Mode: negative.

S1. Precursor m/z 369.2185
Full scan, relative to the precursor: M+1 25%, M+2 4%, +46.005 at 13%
* mz 295.181 | I 100 | label C19H23N2O- loss of C3H6O2
* mz 233.166 | I 68 | label C14H21N2O-
* mz 219.059 | I 27
* mz 219.078 | I 19 | label C11H11N2O3-
* mz 111.854 | I 15
* mz 140.915 | I 14
-> Tentative composition C22H29N2O3-. RT 14.2 min. Energy setting: 21.5.

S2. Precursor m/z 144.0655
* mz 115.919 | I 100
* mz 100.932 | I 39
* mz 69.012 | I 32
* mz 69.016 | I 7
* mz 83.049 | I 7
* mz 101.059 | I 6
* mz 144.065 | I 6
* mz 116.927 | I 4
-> Likely inorganic or metal-containing ion. This scan alone may not settle the call. RT 14.2 min. Energy setting: 21.5.

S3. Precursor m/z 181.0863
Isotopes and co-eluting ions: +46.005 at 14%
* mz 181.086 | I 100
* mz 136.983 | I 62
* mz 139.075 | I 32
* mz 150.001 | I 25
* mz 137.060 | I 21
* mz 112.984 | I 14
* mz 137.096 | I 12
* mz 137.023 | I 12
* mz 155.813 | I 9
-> Mass differences fit C2H2O to 139.075, CO2 to 137.096. RT 14.2 min. Energy setting: 21.5.

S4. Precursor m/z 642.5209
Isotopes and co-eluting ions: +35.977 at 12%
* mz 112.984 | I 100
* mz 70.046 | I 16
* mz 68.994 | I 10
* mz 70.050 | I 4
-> Likely inorganic or metal-containing ion. This scan alone may not settle the call. RT 14.2 min. Energy setting: 21.5.

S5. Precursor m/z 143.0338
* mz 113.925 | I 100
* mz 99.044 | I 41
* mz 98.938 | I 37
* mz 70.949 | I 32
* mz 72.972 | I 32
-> Likely inorganic or metal-containing ion. This scan alone may not settle the call. The spectrum may be mixed. RT 14.2 min. Energy setting: 21.5.

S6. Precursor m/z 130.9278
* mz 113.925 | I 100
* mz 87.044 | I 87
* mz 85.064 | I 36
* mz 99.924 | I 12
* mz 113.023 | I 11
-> Likely inorganic or metal-containing ion. This scan alone may not settle the call. The spectrum may be mixed. RT 14.3 min. Energy setting: 21.5.

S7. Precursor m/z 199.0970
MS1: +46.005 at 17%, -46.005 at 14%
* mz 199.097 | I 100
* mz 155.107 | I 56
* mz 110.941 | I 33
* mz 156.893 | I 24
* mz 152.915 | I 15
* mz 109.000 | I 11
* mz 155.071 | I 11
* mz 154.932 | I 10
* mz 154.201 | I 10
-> Mass differences fit CO2 to 155.107. RT 14.2 min. Energy setting: 21.5.

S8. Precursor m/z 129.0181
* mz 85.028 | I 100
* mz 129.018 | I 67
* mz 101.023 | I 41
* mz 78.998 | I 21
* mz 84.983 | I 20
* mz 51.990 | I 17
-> Likely inorganic or metal-containing ion. This scan alone may not settle the call. The spectrum may be mixed. RT 14.2 min. Energy setting: 21.5.

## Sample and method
Organism: Solanum lycopersicum
Acquired on: Thermo Q Exactive Plus Orbitrap
Treatment: control (no waterlogging)
Extract: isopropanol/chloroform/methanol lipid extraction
Method: C30 reversed phase, negative mode
Strain: Moneymaker
Material: roots
Sample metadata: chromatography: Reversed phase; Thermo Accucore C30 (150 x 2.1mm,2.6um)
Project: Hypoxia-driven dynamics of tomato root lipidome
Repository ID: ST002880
